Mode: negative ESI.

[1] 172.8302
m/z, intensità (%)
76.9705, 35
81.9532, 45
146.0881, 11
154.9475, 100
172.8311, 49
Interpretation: Likely inorganic or metal-containing ion. Confidence 0.65. The spectrum may be mixed. Retention 1.9 min. CE 77.

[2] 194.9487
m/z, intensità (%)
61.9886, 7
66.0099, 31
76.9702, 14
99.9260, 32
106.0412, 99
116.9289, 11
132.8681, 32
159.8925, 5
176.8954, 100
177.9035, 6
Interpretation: Likely inorganic or metal-containing ion. Confidence 0.80. The spectrum may be mixed. Retention 0.5 min. CE 77.

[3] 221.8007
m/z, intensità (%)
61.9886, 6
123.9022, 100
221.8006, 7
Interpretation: Likely inorganic or metal-containing ion. Confidence 0.65. Retention 2.4 min. CE 77.

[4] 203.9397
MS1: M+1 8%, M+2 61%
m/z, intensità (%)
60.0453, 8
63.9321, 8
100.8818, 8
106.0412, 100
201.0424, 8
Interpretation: Unknown. Retention 2.5 min. CE 77.

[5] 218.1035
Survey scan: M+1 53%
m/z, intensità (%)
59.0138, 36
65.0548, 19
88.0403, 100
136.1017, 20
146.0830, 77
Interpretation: Not annotated. Retention 5.9 min. CE 77.

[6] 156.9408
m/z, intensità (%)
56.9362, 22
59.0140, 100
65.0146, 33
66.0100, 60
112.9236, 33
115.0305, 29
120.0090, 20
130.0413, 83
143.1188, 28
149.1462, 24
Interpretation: No confident match or formula. The spectrum may be mixed. Retention 0.4 min. CE 77.

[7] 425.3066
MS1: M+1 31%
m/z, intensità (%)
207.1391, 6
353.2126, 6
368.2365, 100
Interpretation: Likely formula C28H42O3 ([M-H]-, ion C28H41O3-). Confidence 0.81. Retention 0.7 min. CE 77.
Candidates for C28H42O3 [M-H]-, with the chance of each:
- CC(C)(C)c1cc(O)cc(C(C)(C)C)c1Oc1c(C(C)(C)C)cc(O)cc1C(C)(C)C (11%)
- CC(C)(C)c1cc(Oc2cc(C(C)(C)C)c(O)c(C(C)(C)C)c2)cc(C(C)(C)C)c1O (8%)
- CC(C)(C)c1cc(Oc2cc(C(C)(C)C)c(O)cc2C(C)(C)C)c(C(C)(C)C)cc1O (4%)
- 3,5-dibutyl-4-(2,6-dibutyl-4-hydroxyphenoxy)phenol, CCCCc1cc(O)cc(CCCC)c1Oc1c(CCCC)cc(O)cc1CCCC (4%)
- other (73%)

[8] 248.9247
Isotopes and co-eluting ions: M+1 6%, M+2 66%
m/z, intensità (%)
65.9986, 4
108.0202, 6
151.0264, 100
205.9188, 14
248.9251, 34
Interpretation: Precursor loses HNCO to 205.9188. Retention 3.7 min. CE 77.

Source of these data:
Acquired on: Thermo Orbitrap Exploris 240
Sample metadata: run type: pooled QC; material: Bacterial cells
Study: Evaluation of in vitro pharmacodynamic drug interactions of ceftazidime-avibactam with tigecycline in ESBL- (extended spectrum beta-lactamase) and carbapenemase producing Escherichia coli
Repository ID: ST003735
